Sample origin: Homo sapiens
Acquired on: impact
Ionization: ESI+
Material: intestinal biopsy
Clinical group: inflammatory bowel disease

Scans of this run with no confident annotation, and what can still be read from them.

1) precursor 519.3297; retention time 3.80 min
strong (>30%): 187.1485 [C14H19+] 201.1629 [C15H21+] 409.3092 [C28H41O2+ loss of C2H6O5] 147.1162 [C11H15+] 191.1425 [C13H19O+] 391.2993 [C28H39O+ loss of C2H8O6] 455.3139 [C29H43O4+ loss of CH2O2 + H2O] 173.1316 [C13H17+] 437.3043 [C29H41O3+ loss of CH6O4] 235.1313 [C14H19O3+]
Call: [M+H]+ of C30H46O7; a weak lead is CC1(C)CCC2(C(=O)O)CCC3(C)C(=CCC4C5(C)CC(O)C(O)C(C)(C(=O)O)C5CCC43C)C2C1O or something close to it. Likely class: Prenol lipids.

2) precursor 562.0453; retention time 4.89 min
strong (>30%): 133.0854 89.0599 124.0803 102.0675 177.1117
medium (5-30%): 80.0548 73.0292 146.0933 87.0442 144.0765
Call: Fragments with one fitting formula: 89.0599 C4H9O2+, 87.0442 C4H7O2+. Possible markers: 89.0599 (polyethylene glycol unit).

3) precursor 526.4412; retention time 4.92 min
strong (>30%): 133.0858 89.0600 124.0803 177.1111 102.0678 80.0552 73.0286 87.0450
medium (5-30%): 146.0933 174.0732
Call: Fragments with one fitting formula: 89.0600 C4H9O2+, 73.0286 C3H5O2+. Possible markers: 89.0600 (polyethylene glycol unit).

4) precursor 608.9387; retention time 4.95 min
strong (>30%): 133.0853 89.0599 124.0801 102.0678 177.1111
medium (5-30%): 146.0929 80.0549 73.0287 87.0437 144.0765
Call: Fragments with one fitting formula: 89.0599 C4H9O2+, 87.0437 C4H7O2+, 73.0287 C3H5O2+. Possible markers: 89.0599 (polyethylene glycol unit).

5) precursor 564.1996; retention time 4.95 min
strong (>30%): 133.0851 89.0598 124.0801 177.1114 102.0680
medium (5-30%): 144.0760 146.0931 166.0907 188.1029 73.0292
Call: Fragments with one fitting formula: 89.0598 C4H9O2+. Possible markers: 89.0598 (polyethylene glycol unit).

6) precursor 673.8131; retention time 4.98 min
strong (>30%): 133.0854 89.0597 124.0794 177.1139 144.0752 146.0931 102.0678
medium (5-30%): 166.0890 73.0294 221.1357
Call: Fragments with one fitting formula: 89.0597 C4H9O2+. Possible markers: 89.0597 (polyethylene glycol unit).

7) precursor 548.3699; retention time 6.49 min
strong (>30%): 184.0726 [C5H15NO4P+] 548.3704 [C28H55NO7P+ (precursor)]
medium (5-30%): 104.1060 [C5H14NO+] 494.0179
weak (<5%): 530.3648
Call: A weak lead: LPC 20:2, C28H54NO7P, [M+H]+.

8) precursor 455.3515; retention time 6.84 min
strong (>30%): 455.3524 [C30H47O3+ (precursor)]
medium (5-30%): 235.1658 121.1009 [C9H13+] 437.3416 [C30H45O2+ loss of H2O] 135.1138 175.1482 [C13H19+] 149.1319 [C11H17+]
weak (<5%): 340.2913 107.0843 [C8H11+] 189.1666
Call: The ion is C30H47O3+.
Chance of each structure for C30H46O3 [M+H]+: Abruslactone A, CC12CC(OC1=O)C1(C)CCC3(C)C(=CCC4C5(C)CCC(O)C(C)(C)C5CCC43C)C1C2 0.10 | other 0.90
